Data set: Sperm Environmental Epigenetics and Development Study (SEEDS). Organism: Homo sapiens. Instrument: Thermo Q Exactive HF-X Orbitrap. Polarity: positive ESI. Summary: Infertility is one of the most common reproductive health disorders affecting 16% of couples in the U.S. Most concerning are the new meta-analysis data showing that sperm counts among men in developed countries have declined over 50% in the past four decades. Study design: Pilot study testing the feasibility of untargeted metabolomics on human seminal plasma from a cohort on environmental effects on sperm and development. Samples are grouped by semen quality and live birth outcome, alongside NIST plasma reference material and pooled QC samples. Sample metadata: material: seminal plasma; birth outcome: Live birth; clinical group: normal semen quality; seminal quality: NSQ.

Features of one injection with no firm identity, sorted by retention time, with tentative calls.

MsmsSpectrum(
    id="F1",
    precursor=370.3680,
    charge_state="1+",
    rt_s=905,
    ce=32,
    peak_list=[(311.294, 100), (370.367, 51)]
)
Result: Likely Choline stearate, CCCCCCCCCCCCCCCCCC(=O)OCC[N+](C)(C)C or a close isomer (C23H48NO2, [M]+). Class: Organonitrogen compounds. (p = 0.79).
Ranked candidates for C23H48NO2 [M]+: Choline stearate, CCCCCCCCCCCCCCCCCC(=O)OCC[N+](C)(C)C: 0.79; other: 0.21
Peak formulas, by exact mass: 370.367 C23H48NO2+ (precursor); 311.294 C20H39O2+ (C3H9N lost)

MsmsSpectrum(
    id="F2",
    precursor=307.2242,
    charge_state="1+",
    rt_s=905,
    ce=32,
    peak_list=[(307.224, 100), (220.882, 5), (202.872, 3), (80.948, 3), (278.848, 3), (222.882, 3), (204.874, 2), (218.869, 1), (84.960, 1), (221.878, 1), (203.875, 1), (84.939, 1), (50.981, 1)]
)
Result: Ion formula probably C17H32NaO3+. This ion alone may not settle the call.

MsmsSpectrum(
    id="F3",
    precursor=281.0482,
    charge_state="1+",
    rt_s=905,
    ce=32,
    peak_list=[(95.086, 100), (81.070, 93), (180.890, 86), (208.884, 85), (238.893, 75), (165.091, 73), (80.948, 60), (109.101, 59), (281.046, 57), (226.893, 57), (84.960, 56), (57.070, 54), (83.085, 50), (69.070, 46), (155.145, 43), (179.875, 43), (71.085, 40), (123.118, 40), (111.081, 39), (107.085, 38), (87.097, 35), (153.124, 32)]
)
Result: Likely inorganic or metal-containing ion. A better scan would help confirm this. (p = 0.78) The spectrum may be mixed.

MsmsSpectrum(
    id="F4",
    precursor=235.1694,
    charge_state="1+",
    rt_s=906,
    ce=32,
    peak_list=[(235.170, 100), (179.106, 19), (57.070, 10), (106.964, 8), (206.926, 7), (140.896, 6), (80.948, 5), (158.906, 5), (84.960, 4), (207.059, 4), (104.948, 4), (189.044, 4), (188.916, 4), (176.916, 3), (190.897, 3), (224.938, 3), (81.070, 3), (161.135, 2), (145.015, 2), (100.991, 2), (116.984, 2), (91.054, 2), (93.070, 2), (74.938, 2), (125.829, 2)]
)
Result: The ion is C15H23O2+. The spectrum may be mixed.

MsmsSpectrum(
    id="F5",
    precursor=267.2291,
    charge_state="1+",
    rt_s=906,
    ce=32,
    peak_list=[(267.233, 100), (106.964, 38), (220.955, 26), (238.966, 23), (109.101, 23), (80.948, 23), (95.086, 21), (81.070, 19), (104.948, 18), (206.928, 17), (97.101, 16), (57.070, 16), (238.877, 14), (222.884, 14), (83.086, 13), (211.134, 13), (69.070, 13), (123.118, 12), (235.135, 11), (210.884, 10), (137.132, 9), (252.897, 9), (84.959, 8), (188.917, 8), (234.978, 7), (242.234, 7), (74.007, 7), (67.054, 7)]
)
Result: By mass alone: 67.054 C5H7+, 57.070 C4H9+. Formula: undetermined. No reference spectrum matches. The spectrum may be mixed.

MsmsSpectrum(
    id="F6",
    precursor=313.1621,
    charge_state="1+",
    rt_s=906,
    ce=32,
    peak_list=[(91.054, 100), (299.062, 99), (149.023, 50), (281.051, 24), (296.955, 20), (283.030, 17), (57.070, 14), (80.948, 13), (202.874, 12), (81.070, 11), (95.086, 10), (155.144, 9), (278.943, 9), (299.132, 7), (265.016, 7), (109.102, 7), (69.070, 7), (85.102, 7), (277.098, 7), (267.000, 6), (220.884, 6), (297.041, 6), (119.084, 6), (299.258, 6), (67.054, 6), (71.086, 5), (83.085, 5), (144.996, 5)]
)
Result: By mass alone: 95.086 C7H11+, 91.054 C7H7+, 85.102 C6H13+, 83.085 C6H11+, 81.070 C6H9+, 71.086 C5H11+, 69.070 C5H9+, 67.054 C5H7+, 57.070 C4H9+. Possible markers: 91.054 (benzyl or tropylium). Formula: undetermined. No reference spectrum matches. The spectrum may be mixed.

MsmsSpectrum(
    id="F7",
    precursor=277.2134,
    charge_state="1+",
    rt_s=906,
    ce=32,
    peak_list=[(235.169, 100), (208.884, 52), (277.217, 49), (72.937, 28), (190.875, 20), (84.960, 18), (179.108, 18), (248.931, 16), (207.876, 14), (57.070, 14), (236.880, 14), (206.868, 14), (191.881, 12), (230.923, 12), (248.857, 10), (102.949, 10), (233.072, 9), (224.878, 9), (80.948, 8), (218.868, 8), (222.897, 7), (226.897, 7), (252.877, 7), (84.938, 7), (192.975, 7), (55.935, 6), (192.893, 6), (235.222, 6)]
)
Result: Ion formula probably C16H30NaO2+. This ion alone may not settle the call. The spectrum may be mixed.

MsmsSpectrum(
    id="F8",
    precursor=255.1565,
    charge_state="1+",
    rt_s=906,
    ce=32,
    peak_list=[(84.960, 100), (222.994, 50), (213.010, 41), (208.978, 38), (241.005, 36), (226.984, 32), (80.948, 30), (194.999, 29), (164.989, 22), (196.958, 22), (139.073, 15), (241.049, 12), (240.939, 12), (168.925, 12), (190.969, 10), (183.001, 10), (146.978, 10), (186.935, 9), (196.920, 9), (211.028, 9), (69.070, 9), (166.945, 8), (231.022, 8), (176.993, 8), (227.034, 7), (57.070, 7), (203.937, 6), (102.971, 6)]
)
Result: By mass alone: 69.070 C5H9+, 57.070 C4H9+. Formula: undetermined. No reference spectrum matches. The spectrum may be mixed.

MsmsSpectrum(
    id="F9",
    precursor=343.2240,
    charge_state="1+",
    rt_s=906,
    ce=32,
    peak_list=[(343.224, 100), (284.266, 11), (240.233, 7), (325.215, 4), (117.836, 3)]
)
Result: Ion formula probably C20H32NaO3+. A better scan would help confirm this.

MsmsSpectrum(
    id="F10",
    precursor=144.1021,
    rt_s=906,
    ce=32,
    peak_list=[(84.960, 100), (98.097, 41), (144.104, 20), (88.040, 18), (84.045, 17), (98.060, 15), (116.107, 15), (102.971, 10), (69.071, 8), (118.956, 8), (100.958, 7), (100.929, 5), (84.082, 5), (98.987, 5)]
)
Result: The ion is C7H14NO2+.

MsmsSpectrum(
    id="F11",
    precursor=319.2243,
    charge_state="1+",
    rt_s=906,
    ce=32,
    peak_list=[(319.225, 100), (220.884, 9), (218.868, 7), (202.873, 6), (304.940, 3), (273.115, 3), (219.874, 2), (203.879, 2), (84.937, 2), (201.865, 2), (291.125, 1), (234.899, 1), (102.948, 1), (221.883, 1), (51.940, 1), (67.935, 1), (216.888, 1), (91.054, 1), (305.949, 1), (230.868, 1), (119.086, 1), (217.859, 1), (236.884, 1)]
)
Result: The ion is C18H32NaO3+. This ion alone may not settle the call.

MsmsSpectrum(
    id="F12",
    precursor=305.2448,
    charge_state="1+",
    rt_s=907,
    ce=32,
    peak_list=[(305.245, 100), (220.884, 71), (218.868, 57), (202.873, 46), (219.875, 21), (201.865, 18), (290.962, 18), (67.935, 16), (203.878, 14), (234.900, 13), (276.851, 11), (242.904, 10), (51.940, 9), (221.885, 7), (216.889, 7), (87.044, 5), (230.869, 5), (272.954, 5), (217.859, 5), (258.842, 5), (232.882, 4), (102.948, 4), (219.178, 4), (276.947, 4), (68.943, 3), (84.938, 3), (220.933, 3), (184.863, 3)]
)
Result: The ion is C18H34NaO2+. This ion alone may not settle the call. Some main peaks are unassigned, so the spectrum may be mixed. The spectrum may be mixed.

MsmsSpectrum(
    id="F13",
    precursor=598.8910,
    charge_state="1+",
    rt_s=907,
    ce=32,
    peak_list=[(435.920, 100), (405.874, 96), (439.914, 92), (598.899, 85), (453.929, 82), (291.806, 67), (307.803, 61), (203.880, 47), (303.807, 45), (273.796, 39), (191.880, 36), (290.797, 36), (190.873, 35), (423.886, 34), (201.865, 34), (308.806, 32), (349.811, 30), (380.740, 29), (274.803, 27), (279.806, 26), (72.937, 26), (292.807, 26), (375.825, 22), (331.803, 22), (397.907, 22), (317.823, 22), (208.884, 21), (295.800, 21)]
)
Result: Likely inorganic or metal-containing ion. (p = 0.80)

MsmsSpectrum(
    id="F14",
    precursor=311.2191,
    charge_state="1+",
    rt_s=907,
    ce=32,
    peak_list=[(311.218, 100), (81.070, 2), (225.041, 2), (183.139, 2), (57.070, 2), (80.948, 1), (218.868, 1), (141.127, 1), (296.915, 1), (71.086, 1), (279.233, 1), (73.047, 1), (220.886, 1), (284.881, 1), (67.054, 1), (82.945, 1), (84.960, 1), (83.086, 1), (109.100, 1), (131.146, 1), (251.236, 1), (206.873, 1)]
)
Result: Ion formula probably C16H32NaO4+. A better scan would help confirm this.

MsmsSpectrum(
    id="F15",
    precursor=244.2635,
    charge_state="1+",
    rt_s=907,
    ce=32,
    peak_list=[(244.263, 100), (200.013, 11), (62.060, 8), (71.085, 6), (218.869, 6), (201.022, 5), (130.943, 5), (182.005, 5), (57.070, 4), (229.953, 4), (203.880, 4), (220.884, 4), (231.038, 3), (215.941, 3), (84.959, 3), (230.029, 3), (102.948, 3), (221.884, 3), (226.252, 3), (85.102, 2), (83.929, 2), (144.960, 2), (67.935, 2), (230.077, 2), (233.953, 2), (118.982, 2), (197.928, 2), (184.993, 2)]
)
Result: Likely formula C15H33NO ([M+H]+, ion C15H34NO+). The spectrum may be mixed.

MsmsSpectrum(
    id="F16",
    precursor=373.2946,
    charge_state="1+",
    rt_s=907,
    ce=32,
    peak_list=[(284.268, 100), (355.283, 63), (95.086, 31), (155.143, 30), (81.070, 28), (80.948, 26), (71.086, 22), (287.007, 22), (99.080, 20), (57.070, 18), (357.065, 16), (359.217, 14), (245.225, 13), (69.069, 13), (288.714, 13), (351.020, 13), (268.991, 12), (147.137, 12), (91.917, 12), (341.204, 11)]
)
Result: Ion formula probably C21H41O5+.

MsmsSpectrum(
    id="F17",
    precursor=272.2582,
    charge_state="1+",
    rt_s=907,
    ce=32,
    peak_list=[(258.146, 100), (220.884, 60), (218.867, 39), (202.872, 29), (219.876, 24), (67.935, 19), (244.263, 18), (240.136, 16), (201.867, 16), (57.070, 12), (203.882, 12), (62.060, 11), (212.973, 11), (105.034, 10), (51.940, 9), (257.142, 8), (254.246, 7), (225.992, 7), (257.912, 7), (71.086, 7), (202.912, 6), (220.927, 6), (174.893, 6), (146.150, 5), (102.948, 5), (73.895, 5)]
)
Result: Ion formula probably C16H34NO2+. Some main peaks are unassigned, so the spectrum may be mixed. The spectrum may be mixed.

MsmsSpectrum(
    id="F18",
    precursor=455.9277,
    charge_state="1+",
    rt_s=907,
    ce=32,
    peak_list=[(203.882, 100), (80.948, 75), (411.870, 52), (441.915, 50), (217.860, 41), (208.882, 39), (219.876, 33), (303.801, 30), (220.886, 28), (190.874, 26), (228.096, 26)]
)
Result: Likely inorganic or metal-containing ion. (p = 0.80)

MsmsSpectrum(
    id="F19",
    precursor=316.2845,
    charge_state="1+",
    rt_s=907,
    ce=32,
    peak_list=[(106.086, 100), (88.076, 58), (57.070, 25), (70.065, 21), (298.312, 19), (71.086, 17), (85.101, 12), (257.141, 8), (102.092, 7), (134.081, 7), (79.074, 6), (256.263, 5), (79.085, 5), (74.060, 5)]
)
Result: Likely formula C18H37NO3 ([M+H]+, ion C18H38NO3+). (p = 0.70) The spectrum may be mixed.
Ranked candidates for C18H37NO3 [M+H]+: N,N-bis(2-hydroxyethyl)tetradecanamide, CCCCCCCCCCCCCC(=O)N(CCO)CCO: 0.25; other: 0.75
Peak formulas, by exact mass: 256.263 C16H34NO+ (C2H4O2 lost); 134.081 C5H12NO3+; 106.086 C4H12NO2+; 102.092 C5H12NO+; 88.076 C4H10NO+; 85.101 C6H13+; 74.060 C3H8NO+; 71.086 C5H11+; 70.065 C4H8N+; 57.070 C4H9+
